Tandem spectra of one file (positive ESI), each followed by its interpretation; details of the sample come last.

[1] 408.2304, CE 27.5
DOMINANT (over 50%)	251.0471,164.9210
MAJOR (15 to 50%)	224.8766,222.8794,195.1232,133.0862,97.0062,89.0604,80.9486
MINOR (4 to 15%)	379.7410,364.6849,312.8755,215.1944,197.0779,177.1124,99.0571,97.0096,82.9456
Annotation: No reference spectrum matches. Formula: undetermined. By mass alone: 133.0862 C6H13O3+, 89.0604 C4H9O2+. The spectrum may be mixed. Elutes at 75 s.

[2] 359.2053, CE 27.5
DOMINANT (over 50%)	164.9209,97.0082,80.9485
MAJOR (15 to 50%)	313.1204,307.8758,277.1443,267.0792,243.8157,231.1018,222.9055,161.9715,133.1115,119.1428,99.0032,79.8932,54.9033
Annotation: Ion formula probably C21H28NO4+. What was isolated is the M+1 isotope of that ion. Elutes at 75 s.

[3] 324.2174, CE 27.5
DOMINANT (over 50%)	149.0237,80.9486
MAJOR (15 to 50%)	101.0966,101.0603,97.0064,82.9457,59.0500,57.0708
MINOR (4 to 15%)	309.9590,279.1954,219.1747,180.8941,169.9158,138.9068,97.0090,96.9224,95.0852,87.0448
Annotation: Assigned ions: 149.0237 C8H5O3+, 101.0603 C5H9O2+, 59.0500 C3H7O+, 57.0708 C4H9+. Likely formula C18H26O4 ([M+NH4]+, ion C18H30NO4+). Much of the strong signal is not assigned to this ion. Elutes at 76 s.

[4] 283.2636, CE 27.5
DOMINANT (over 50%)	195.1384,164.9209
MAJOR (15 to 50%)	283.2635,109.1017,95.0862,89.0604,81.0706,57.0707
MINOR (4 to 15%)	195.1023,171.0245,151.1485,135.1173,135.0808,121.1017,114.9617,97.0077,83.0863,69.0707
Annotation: Fragments: 109.1017 C8H13+, 95.0862 C7H11+, 81.0706 C6H9+. Likely formula C18H34O2 ([M+H]+, ion C18H35O2+). Much of the strong signal is not assigned to this ion. The spectrum may be mixed. Elutes at 77 s.

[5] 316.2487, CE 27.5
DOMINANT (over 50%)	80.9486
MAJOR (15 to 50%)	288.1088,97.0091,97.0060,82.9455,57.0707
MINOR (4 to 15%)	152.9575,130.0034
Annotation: Ion formula probably C17H34NO4+. Another ion of the same compound would help confirm this. Much of the strong signal is not assigned to this ion. The spectrum may be mixed. Elutes at 77 s.

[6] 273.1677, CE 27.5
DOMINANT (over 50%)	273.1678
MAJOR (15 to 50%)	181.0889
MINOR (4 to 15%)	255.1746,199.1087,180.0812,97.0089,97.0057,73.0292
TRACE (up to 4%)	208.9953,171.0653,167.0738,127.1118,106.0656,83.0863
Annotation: Composition C12H26NaO5+; not identified further. Another ion of the same compound would help confirm this. The spectrum may be mixed. Elutes at 77 s.

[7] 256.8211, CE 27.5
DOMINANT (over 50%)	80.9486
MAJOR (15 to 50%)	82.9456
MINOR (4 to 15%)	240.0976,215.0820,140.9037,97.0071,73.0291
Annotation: Reads as inorganic or metal-containing ion. Estimated probability 0.80. The spectrum may be mixed. Elutes at 78 s.

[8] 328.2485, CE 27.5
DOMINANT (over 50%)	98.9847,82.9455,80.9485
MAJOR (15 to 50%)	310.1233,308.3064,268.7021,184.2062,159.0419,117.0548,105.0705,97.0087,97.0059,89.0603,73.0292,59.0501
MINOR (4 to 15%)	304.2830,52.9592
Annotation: Ion formula probably C18H34NO4+. A better scan would help confirm this. The spectrum may be mixed. Elutes at 79 s.

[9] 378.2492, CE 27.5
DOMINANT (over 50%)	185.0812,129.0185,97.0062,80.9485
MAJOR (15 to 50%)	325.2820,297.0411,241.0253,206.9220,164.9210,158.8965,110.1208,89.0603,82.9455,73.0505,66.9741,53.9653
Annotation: Main product ions: 185.0812 C9H13O4+, 129.0185 C5H5O4+, 89.0603 C4H9O2+. Likely Tributyl citrate, CCCCOC(=O)CC(O)(CC(=O)OCCCC)C(=O)OCCCC or a close isomer (C18H32O7, [M+NH4]+). Much of the strong signal is not assigned to this ion. Elutes at 80 s.

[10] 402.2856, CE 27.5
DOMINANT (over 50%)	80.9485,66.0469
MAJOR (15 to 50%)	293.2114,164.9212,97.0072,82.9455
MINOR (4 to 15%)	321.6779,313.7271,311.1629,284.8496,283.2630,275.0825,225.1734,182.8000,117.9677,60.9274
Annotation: Ion formula probably C21H40NO6+. A better scan would help confirm this. Much of the strong signal is not assigned to this ion. Elutes at 80 s.

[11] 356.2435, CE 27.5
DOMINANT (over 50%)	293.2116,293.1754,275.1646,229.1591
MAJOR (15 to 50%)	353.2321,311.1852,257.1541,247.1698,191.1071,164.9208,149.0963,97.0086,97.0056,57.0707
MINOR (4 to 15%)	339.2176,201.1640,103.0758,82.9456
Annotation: Assigned ions: 293.2116 C18H29O3+, 275.1646 C17H23O3+. Likely formula C19H30O5 ([M+NH4]+, ion C19H34NO5+). Estimated probability 0.89. The spectrum may be mixed. Elutes at 81 s.

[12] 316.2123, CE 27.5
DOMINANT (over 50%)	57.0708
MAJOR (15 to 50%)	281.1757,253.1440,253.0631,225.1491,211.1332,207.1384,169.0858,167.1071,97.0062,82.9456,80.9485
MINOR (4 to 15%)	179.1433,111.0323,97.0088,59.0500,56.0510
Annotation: Assigned ions: 253.1440 C14H21O4+, 225.1491 C13H21O3+, 57.0708 C4H9+. Likely formula C16H26O5 ([M+NH4]+, ion C16H30NO5+). Estimated probability 0.89. The spectrum may be mixed. Elutes at 81 s.

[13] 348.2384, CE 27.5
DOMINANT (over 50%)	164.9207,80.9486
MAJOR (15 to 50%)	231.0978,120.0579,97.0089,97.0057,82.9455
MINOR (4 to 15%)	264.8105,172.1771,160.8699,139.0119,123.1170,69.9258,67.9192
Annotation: Ion formula probably C17H34NO6+. This spectrum alone may not be enough to confirm it. Much of the strong signal is not assigned to this ion. Elutes at 81 s.

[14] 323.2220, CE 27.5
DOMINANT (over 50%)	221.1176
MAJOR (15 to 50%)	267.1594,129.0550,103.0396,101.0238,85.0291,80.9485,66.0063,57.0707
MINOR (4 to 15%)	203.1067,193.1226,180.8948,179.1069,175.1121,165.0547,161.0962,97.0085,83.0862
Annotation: Likely formula C19H30O4 ([M+H]+, ion C19H31O4+). Estimated probability 0.73. Elutes at 82 s.

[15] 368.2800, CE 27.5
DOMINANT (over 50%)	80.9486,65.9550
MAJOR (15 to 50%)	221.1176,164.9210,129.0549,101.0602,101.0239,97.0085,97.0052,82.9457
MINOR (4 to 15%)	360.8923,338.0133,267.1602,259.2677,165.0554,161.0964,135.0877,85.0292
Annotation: Ion formula probably C21H38NO4+. Another ion of the same compound would help confirm this. Much of the strong signal is not assigned to this ion. Elutes at 82 s.

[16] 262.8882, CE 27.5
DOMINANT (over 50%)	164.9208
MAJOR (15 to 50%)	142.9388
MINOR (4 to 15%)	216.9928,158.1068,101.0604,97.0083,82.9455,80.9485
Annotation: Reads as inorganic or metal-containing ion. Estimated probability 0.80. The spectrum may be mixed. Elutes at 83 s.

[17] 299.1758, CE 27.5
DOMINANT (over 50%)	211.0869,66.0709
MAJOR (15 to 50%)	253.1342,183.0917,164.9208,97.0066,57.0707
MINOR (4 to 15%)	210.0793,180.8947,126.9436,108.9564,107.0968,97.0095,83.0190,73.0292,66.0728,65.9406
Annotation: Fragment formulas: 253.1342 C16H17N2O+, 211.0869 C13H11N2O+, 183.0917 C12H11N2+, 73.0292 C3H5O2+, 57.0707 C4H9+. Ion formula probably C18H23N2O2+. Estimated probability 0.50. The spectrum may be mixed. Elutes at 83 s.

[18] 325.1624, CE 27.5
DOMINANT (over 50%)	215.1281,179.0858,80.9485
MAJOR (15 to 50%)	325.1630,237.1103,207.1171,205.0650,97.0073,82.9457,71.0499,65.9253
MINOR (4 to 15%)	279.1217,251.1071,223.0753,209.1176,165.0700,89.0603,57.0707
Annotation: Assigned ions: 237.1103 C11H18NaO4+, 215.1281 C11H19O4+, 209.1176 C12H17O3+, 165.0700 C13H9+, 89.0603 C4H9O2+, 71.0499 C4H7O+. [M+Na]+ of C15H26O6, probably Tributyrin (C4:0), CCCC(=O)OCC(COC(=O)CCC)OC(=O)CCC. Much of the strong signal is not assigned to this ion. Elutes at 84 s.

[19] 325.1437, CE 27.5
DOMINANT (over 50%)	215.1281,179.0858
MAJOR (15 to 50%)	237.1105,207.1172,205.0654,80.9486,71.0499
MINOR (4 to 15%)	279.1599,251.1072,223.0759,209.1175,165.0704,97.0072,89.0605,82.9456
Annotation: Fragments: 251.1072 C17H15O2+, 223.0759 C15H11O2+, 207.1172 C16H15+, 205.0654 C15H9O+, 179.0858 C14H11+, 71.0499 C4H7O+. Likely formula C20H20O4 ([M+H]+, ion C20H21O4+). Estimated probability 0.85. The spectrum may be mixed. Elutes at 85 s.

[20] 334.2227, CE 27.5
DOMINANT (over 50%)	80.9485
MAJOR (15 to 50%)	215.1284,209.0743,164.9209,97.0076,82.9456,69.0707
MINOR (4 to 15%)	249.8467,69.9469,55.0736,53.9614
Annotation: Composition C16H32NO6+; not identified further. Another ion of the same compound would help confirm this. Much of the strong signal is not assigned to this ion. Elutes at 85 s.

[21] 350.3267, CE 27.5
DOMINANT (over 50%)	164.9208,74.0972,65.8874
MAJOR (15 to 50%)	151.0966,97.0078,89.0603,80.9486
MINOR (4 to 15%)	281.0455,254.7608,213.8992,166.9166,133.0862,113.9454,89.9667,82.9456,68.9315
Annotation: Ion formula probably C19H44NO4+. A better scan would help confirm this. Much of the strong signal is not assigned to this ion. The spectrum may be mixed. Elutes at 85 s.

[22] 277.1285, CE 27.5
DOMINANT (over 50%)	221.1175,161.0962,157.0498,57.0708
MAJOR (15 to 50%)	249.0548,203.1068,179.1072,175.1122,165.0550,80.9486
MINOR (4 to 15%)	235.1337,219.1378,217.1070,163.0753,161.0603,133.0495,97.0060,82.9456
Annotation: [M+H]+ of C12H20O7; best candidate, uncertain: Triethyl citrate, CCOC(=O)CC(O)(CC(=O)OCC)C(=O)OCC. A better scan would help confirm this. Estimated probability 0.52. The spectrum may be mixed. Elutes at 86 s.
Chance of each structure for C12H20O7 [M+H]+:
52% Triethyl citrate, CCOC(=O)CC(O)(CC(=O)OCC)C(=O)OCC
48% not listed

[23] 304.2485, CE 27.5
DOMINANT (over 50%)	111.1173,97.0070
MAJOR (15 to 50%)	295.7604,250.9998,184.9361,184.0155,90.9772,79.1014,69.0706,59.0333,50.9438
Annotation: Ion formula probably C16H34NO4+. A better scan would help confirm this. The spectrum may be mixed. Elutes at 86 s.

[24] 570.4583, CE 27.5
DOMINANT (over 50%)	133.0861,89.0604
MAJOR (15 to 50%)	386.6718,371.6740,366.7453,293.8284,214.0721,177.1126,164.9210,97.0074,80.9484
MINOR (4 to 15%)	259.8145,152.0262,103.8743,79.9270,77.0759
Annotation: Ion formula probably C29H64NO9+. This spectrum alone may not be enough to confirm it. Elutes at 86 s.

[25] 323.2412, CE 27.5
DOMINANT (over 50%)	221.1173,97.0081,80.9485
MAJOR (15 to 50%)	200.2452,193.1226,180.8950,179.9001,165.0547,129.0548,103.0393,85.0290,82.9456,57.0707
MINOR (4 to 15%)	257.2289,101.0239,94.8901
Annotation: Ion formula probably C19H32NO3+. What was isolated is the M+1 isotope of that ion. Elutes at 87 s.

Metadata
Sample origin: Homo sapiens
Mass spectrometer: Thermo Q Exactive Orbitrap
Sample: material: Adipocyte spheroids; strain: TERT-hWA; extract: hexane phase; treatment: adipogenic differentiation cocktail; method: hexane phase; reversed phase C18; positive mode; time: day 19
Project: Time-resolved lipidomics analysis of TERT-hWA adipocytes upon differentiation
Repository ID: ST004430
